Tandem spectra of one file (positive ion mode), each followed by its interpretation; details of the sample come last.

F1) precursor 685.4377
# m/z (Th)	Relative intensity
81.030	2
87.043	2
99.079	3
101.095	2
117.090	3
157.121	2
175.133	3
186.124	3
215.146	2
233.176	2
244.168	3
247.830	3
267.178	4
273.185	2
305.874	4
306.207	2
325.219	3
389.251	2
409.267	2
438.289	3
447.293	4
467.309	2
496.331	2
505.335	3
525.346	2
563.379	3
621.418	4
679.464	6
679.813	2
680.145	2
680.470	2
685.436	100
Ion formula probably C42H63NaO4P+. Another ion of the same compound would help confirm this. It comes off at 10.3 min.

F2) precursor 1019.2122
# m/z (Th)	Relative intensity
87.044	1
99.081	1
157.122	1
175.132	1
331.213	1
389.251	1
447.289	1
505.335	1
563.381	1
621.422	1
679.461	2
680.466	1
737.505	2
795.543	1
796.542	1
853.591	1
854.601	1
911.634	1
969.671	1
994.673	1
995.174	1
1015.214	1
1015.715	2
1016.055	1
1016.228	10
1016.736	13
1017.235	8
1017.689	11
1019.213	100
Small ions: 99.081 C6H11O+, 87.044 C4H7O2+. Formula: undetermined. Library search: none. It comes off at 10.3 min.

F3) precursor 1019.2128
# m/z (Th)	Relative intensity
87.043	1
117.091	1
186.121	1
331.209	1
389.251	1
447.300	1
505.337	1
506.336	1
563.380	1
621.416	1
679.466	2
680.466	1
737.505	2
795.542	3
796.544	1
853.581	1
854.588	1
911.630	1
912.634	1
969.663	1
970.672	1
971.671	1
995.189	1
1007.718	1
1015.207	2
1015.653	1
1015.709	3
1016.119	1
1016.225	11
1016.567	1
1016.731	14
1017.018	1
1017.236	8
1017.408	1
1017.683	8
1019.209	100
Small ions: 117.091 C6H13O2+, 87.043 C4H7O2+. Formula: undetermined. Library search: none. It comes off at 10.3 min.

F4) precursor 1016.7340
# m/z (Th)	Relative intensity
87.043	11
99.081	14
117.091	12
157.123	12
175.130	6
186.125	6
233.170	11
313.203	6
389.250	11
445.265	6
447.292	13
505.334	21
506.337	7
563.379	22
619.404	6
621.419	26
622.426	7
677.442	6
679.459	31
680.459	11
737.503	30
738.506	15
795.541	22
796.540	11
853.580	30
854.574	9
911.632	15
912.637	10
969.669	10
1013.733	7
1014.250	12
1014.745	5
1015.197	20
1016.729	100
Small ions: 157.123 C9H17O2+, 117.091 C6H13O2+, 99.081 C6H11O+. Formula: undetermined. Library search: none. It comes off at 10.3 min.

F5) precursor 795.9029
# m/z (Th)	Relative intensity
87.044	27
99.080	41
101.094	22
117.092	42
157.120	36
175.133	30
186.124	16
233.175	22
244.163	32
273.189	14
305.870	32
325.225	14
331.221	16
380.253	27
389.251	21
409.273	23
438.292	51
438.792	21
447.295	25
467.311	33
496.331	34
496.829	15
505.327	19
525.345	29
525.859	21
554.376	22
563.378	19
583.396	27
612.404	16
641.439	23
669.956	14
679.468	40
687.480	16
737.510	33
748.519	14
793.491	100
Small ions: 117.092 C6H13O2+, 99.080 C6H11O+, 87.044 C4H7O2+. Formula: undetermined. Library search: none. It comes off at 10.4 min.

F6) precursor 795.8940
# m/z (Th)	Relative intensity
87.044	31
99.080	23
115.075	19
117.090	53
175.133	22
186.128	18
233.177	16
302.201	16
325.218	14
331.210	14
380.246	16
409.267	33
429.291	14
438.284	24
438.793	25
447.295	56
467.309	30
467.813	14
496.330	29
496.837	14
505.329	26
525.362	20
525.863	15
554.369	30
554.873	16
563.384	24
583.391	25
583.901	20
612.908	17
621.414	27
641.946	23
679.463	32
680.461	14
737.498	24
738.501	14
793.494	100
Small ions: 115.075 C6H11O2+, 87.044 C4H7O2+. Formula: undetermined. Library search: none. It comes off at 10.4 min.

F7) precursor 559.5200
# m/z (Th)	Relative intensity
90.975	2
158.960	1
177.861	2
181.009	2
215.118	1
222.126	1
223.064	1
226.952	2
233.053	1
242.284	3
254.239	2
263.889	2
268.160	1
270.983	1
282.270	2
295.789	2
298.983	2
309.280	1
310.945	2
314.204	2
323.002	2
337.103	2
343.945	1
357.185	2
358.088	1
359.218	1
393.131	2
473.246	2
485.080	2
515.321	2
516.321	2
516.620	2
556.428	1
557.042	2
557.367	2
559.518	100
Ion formula probably C34H68N2NaO2+. Another ion of the same compound would help confirm this. It comes off at 10.4 min.

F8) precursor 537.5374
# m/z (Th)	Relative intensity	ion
281.295	25	C18H37N2+
282.278	100	C18H36NO+
283.284	14
299.307	22	C18H39N2O+
537.536	35	C34H69N2O2+ (precursor)
[M+H]+ of C34H68N2O2; a weak lead is N-[2-(hexadecanoylamino)ethyl]hexadecanamide, CCCCCCCCCCCCCCCC(=O)NCCNC(=O)CCCCCCCCCCCCCCC or something close to it. A better scan would help confirm this. It comes off at 10.4 min.
Ranked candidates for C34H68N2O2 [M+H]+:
  69% N-[2-(hexadecanoylamino)ethyl]hexadecanamide, CCCCCCCCCCCCCCCC(=O)NCCNC(=O)CCCCCCCCCCCCCCC
  31% none of these

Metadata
Species: Homo sapiens
Acquired on: maXis
Material: feces
Dataset: Danone fermentation study
